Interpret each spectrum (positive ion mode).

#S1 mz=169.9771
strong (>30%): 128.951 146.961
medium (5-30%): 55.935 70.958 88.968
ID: Likely inorganic or metal-containing ion. Estimated probability 0.80. tR 531 s.

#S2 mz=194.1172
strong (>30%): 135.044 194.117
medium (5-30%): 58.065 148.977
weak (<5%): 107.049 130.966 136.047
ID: Likely formula C11H16NO2 ([M]+, ion C11H16NO2+). Estimated probability 0.87. tR 547 s.
Annotated peaks: 58.065 C3H8N+; 107.049 C7H7O+; 135.044 C8H7O2+; 194.117 precursor
Candidates for C11H16NO2 [M]+, with the chance of each: 0.57 (4-carboxyphenyl)methyl-trimethylazanium, C[N+](C)(C)Cc1ccc(C(=O)O)cc1; 0.06 (3-carboxyphenyl)methyl-trimethylazanium, C[N+](C)(C)Cc1cccc(C(=O)O)c1; 0.37 something else

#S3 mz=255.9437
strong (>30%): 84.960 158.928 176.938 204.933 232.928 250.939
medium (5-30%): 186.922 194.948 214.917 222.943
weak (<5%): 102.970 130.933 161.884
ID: Likely inorganic or metal-containing ion. Estimated probability 0.80. tR 554 s.

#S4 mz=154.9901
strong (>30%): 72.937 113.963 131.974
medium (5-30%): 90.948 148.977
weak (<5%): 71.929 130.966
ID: Likely inorganic or metal-containing ion. Estimated probability 0.80. tR 557 s.

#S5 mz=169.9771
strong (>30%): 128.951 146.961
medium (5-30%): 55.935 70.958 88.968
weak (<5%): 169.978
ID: Likely inorganic or metal-containing ion. Estimated probability 0.80. tR 569 s.

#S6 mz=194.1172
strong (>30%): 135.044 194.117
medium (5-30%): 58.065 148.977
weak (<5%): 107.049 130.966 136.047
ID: Likely formula C11H16NO2 ([M]+, ion C11H16NO2+). Estimated probability 0.87. tR 577 s.
Annotated peaks: 58.065 C3H8N+; 107.049 C7H7O+; 135.044 C8H7O2+; 194.117 precursor
Candidates for C11H16NO2 [M]+, with the chance of each: 0.57 (4-carboxyphenyl)methyl-trimethylazanium, C[N+](C)(C)Cc1ccc(C(=O)O)cc1; 0.06 (3-carboxyphenyl)methyl-trimethylazanium, C[N+](C)(C)Cc1cccc(C(=O)O)c1; 0.37 something else

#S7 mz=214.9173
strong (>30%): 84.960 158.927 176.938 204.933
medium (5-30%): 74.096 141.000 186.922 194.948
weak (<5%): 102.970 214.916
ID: Likely inorganic or metal-containing ion. Estimated probability 0.80. tR 579 s.

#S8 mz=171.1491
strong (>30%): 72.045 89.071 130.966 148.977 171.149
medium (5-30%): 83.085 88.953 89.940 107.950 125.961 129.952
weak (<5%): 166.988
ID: Tentative composition C9H19N2O+. tR 595 s.

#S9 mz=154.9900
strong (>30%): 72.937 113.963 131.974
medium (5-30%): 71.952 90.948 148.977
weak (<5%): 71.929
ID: Likely inorganic or metal-containing ion. Estimated probability 0.80. tR 598 s.

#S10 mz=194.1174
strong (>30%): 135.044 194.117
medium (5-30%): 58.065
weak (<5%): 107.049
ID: Likely formula C11H16NO2 ([M]+, ion C11H16NO2+). Estimated probability 0.88. tR 607 s.
Annotated peaks: 58.065 C3H8N+; 107.049 C7H7O+; 135.044 C8H7O2+; 194.117 precursor
Candidates for C11H16NO2 [M]+, with the chance of each: 0.57 (4-carboxyphenyl)methyl-trimethylazanium, C[N+](C)(C)Cc1ccc(C(=O)O)cc1; 0.06 (3-carboxyphenyl)methyl-trimethylazanium, C[N+](C)(C)Cc1cccc(C(=O)O)c1; 0.37 something else

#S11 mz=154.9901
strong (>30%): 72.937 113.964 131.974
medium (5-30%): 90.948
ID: Likely inorganic or metal-containing ion. Estimated probability 0.80. tR 628 s.

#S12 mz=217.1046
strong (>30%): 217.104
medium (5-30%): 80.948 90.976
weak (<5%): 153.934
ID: Likely inorganic or metal-containing ion. Estimated probability 0.80. tR 631 s.

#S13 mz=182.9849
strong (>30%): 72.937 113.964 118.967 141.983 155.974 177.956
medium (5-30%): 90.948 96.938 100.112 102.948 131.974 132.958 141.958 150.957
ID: Likely inorganic or metal-containing ion. Estimated probability 0.80. tR 636 s.

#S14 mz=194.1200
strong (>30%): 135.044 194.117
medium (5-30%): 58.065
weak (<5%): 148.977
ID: Likely formula C11H15NO2 ([M+H]+, ion C11H16NO2+). Estimated probability 0.87. tR 637 s.
Annotated peaks: 58.065 C3H8N+; 135.044 C8H7O2+; 194.117 precursor
Candidates for C11H15NO2 [M+H]+, with the chance of each: 0.25 Butyl 4-aminobenzoate, CCCCOC(=O)c1ccc(N)cc1; 0.04 pentyl pyridine-4-carboxylate, CCCCCOC(=O)c1ccncc1; 0.71 something else

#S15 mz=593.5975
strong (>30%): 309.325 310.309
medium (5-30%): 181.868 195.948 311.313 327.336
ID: Tentatively CCCCCCCCCCCCCCCCCC(=O)NCCNC(=O)CCCCCCCCCCCCCCCCC or a related isomer (C38H76N2O2, [M+H]+). Likely class: Fatty Acyls. Estimated probability 0.52. tR 641 s.
Annotated peaks: 309.325 C20H41N2+; 310.309 C20H40NO+; 327.336 C20H43N2O+
Candidates for C38H76N2O2 [M+H]+, with the chance of each: 0.44 CCCCCCCCCCCCCCCCCC(=O)NCCNC(=O)CCCCCCCCCCCCCCCCC; 0.56 something else

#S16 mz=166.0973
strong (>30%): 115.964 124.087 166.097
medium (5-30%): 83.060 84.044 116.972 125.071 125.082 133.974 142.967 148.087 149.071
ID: Likely formula C8H11N3O ([M+H]+, ion C8H12N3O+). This scan alone may not settle the call. Estimated probability 0.72. tR 650 s.
Annotated peaks: 83.060 C4H7N2+; 84.044 C4H6NO+; 124.087 C6H10N3+; 125.071 C6H9N2O+; 148.087 C8H10N3+; 149.071 C8H9N2O+; 166.097 precursor
Candidates for C8H11N3O [M+H]+, with the chance of each: 0.06 1-(4,6-dimethyl-1,3,5-triazin-2-yl)propan-2-one, CC(=O)Cc1nc(C)nc(C)n1; 0.04 N-(4,6-dimethylpyrimidin-2-yl)acetamide, CC(=O)Nc1nc(C)cc(C)n1; 0.90 something else

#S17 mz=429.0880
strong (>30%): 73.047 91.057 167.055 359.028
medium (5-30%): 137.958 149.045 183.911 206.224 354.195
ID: Likely siloxane background ion. Estimated probability 0.95. tR 652 s.

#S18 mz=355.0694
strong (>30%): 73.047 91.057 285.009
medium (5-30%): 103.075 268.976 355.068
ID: Likely siloxane background ion. Estimated probability 0.95. tR 652 s.

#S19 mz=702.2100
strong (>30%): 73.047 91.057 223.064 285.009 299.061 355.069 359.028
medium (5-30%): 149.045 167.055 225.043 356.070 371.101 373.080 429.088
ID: Likely siloxane background ion. Estimated probability 0.95. tR 652 s.

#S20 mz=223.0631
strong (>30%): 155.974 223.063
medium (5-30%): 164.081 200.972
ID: Likely inorganic or metal-containing ion. This scan alone may not settle the call. Estimated probability 0.78. tR 652 s.

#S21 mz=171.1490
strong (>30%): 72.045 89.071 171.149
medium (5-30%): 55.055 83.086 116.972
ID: Likely formula C9H18N2O ([M+H]+, ion C9H19N2O+). Estimated probability 0.89. tR 655 s.
Annotated peaks: 55.055 C4H7+; 72.045 C3H6NO+; 83.086 C6H11+; 89.071 C3H9N2O+; 171.149 precursor
Candidates for C9H18N2O [M+H]+, with the chance of each: 0.15 3-Cyclohexyl-1,1-dimethylurea, CN(C)C(=O)NC1CCCCC1; 0.85 something else

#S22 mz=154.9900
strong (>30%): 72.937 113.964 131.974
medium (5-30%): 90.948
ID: Likely inorganic or metal-containing ion. Estimated probability 0.80. tR 660 s.

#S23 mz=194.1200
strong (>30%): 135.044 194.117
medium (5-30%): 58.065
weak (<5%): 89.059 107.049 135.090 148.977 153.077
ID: Likely formula C11H15NO2 ([M+H]+, ion C11H16NO2+). Estimated probability 0.87. tR 668 s.
Annotated peaks: 58.065 C3H8N+; 107.049 C7H7O+; 135.044 C8H7O2+; 194.117 precursor
Candidates for C11H15NO2 [M+H]+, with the chance of each: 0.25 Butyl 4-aminobenzoate, CCCCOC(=O)c1ccc(N)cc1; 0.04 pentyl pyridine-4-carboxylate, CCCCCOC(=O)c1ccncc1; 0.71 something else

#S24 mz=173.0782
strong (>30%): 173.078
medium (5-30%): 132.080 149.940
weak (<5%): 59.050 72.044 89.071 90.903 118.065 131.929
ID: Likely inorganic or metal-containing ion. Estimated probability 0.80. tR 676 s.

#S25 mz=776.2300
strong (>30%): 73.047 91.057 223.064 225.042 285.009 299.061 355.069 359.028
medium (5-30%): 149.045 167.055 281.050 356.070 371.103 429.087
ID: Likely siloxane background ion. Estimated probability 0.95. tR 679 s.

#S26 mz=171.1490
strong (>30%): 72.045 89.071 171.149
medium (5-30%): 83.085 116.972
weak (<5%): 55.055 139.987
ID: Likely formula C9H18N2O ([M+H]+, ion C9H19N2O+). Estimated probability 0.89. tR 686 s.
Annotated peaks: 55.055 C4H7+; 72.045 C3H6NO+; 83.085 C6H11+; 89.071 C3H9N2O+; 171.149 precursor
Candidates for C9H18N2O [M+H]+, with the chance of each: 0.15 3-Cyclohexyl-1,1-dimethylurea, CN(C)C(=O)NC1CCCCC1; 0.85 something else

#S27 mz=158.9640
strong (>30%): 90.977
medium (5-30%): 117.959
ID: Likely inorganic or metal-containing ion. Estimated probability 0.80. tR 698 s.

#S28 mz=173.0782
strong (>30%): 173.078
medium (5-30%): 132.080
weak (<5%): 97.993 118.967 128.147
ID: Likely inorganic or metal-containing ion. This scan alone may not settle the call. Estimated probability 0.78. tR 706 s.

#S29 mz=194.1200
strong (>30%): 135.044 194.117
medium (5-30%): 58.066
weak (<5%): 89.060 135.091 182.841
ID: Formula: undetermined. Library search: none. tR 707 s.

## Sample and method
MS platform: Q Exactive
Study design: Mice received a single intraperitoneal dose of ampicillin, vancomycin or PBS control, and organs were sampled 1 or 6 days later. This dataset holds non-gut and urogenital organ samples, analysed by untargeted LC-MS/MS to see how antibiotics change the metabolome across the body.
Sample metadata: run type: blank
Study: ABX 3D Mouse Plates 22-28
Repository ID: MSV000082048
